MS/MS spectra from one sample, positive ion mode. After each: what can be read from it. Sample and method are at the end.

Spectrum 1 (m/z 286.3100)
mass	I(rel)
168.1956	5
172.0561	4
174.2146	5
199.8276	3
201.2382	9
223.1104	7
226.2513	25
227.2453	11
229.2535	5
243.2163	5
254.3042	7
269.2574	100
Best ion formula, uncertain: C18H40NO+. Much of the strong signal is not assigned to this ion. Retention 1973 s.

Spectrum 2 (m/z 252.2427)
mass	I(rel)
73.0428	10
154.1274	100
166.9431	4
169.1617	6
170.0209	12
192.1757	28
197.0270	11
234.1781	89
Composition C15H30N3+; not identified further. This scan alone may not settle the call. Much of the strong signal is not assigned to this ion. Retention 1994 s.

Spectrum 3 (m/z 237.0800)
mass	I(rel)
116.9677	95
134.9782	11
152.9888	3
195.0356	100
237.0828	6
Reads as calcium adduct ion (CaC8H21O3S+). Retention 1994 s.

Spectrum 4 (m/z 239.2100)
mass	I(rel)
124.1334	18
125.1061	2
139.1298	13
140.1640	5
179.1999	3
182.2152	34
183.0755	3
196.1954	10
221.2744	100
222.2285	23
Best ion formula, uncertain: C14H27N2O+. This scan alone may not settle the call. Much of the strong signal is not assigned to this ion. Retention 1964 s.

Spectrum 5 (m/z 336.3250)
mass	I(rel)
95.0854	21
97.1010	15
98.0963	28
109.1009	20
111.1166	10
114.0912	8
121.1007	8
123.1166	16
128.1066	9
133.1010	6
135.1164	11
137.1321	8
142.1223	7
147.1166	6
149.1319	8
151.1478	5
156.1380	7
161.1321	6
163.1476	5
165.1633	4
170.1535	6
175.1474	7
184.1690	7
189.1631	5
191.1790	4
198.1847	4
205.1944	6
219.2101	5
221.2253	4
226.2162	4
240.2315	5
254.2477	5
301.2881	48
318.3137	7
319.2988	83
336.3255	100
Tentatively the lipid FA 22:2 amide (C22H41NO, [M+H]+). Retention 2002 s.
Assigned peaks: m/z 336.3255 precursor; m/z 319.2988 C22H39O+ loss of NH3; m/z 318.3137 C22H40N+ loss of H2O; m/z 301.2881 C22H37+ loss of H2O + NH3; m/z 254.2477 C16H32NO+ loss of C6H10; m/z 240.2315 C15H30NO+ loss of C7H12; m/z 226.2162 C14H28NO+; m/z 221.2253 C16H29+; m/z 219.2101 C16H27+; m/z 205.1944 C15H25+; m/z 198.1847 C12H24NO+; m/z 191.1790 C14H23+; m/z 184.1690 C11H22NO+; m/z 175.1474 C13H19+; m/z 170.1535 C10H20NO+; m/z 165.1633 C12H21+; m/z 163.1476 C12H19+; m/z 161.1321 C12H17+; m/z 156.1380 C9H18NO+; m/z 151.1478 C11H19+; m/z 149.1319 C11H17+; m/z 147.1166 C11H15+; m/z 142.1223 C8H16NO+; m/z 137.1321 C10H17+; m/z 135.1164 C10H15+; m/z 133.1010 C10H13+; m/z 128.1066 C7H14NO+; m/z 123.1166 C9H15+; m/z 121.1007 C9H13+; m/z 114.0912 C6H12NO+; m/z 111.1166 C8H15+; m/z 109.1009 C8H13+; m/z 98.0963 C6H12N+; m/z 97.1010 C7H13+; m/z 95.0854 C7H11+

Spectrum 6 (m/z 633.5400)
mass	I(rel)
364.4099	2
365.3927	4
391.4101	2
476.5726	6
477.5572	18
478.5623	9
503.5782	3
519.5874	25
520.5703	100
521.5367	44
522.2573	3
Likely inorganic or metal-containing ion. This scan alone may not settle the call. Retention 1971 s.

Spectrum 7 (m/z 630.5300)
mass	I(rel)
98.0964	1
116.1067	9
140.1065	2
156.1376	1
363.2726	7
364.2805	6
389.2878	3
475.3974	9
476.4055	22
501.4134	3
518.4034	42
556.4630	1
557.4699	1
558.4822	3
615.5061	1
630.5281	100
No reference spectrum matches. Formula candidates: C36H72NO7+ (90% of fragment height). Retention 2000 s.

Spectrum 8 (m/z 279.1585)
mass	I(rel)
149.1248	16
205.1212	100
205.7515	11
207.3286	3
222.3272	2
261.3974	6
Likely formula C16H22O4 ([M+H]+, ion C16H23O4+). Retention 1970 s.
Assigned peaks: m/z 205.1212 C13H17O2+ loss of C3H6O2

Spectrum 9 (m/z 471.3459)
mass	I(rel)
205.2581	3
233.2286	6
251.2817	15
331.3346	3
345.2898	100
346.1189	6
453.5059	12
Composition C30H47O4+; not identified further. This scan alone may not settle the call. Much of the strong signal is not assigned to this ion. Retention 1966 s.

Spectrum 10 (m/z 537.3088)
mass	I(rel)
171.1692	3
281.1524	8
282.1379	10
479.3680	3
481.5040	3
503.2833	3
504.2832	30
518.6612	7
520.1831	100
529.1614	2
Likely siloxane background ion. This scan alone may not settle the call. Retention 2004 s.

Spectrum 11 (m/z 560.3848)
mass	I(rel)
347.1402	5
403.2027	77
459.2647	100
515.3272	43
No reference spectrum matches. Formula candidates: C33H55NO4P+ (96% of fragment height). Mass differences fit C2H7N to 515.3272. Retention 1987 s.

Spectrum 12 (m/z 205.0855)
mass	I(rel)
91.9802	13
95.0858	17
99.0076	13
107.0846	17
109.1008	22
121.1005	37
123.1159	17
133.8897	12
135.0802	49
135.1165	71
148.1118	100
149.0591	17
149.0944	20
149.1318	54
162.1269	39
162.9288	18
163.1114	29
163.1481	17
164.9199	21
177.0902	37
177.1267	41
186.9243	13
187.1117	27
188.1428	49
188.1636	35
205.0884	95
Best ion formula, uncertain: C12H13O3+. This spectrum alone may not be enough to confirm it. Retention 1997 s.

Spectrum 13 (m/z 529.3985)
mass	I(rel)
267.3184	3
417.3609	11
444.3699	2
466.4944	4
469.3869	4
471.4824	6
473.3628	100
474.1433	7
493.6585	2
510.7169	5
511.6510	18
Best ion formula, uncertain: C32H53N2O4+. This ion alone may not settle the call. Retention 1987 s.
Assigned peaks: m/z 473.3628 C30H49O4+ loss of C2H4N2; m/z 417.3609 C27H47NO2+•

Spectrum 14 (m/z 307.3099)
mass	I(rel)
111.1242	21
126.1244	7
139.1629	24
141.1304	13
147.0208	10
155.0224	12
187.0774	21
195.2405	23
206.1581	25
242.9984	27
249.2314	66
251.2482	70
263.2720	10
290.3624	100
Best ion formula, uncertain: C20H39N2+. Much of the strong signal is not assigned to this ion. Retention 1983 s.

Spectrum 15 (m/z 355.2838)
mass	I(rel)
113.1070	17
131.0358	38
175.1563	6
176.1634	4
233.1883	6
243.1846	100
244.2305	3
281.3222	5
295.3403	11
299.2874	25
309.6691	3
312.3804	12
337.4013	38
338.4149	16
Best ion formula, uncertain: C21H39O4+. This scan alone may not settle the call. Much of the strong signal is not assigned to this ion. Retention 1961 s.

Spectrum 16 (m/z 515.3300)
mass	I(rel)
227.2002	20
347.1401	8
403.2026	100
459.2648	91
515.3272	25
Best ion formula, uncertain: C31H48O4P+. This scan alone may not settle the call. Retention 1982 s.
Assigned peaks: m/z 515.3272 precursor; m/z 459.2648 C27H40O4P+ loss of C4H8; m/z 403.2026 C23H32O4P+; m/z 347.1401 C19H24O4P+

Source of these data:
Source: Homo sapiens
Mass spectrometer: LTQ Orbitrap Velos
Preparation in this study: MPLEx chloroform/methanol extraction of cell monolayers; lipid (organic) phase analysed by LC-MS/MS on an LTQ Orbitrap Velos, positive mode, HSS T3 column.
Time: 36 h
Treatment: icMERS-CoV infection
Method: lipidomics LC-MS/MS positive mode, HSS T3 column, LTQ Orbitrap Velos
Material: primary human airway epithelial cells
Study: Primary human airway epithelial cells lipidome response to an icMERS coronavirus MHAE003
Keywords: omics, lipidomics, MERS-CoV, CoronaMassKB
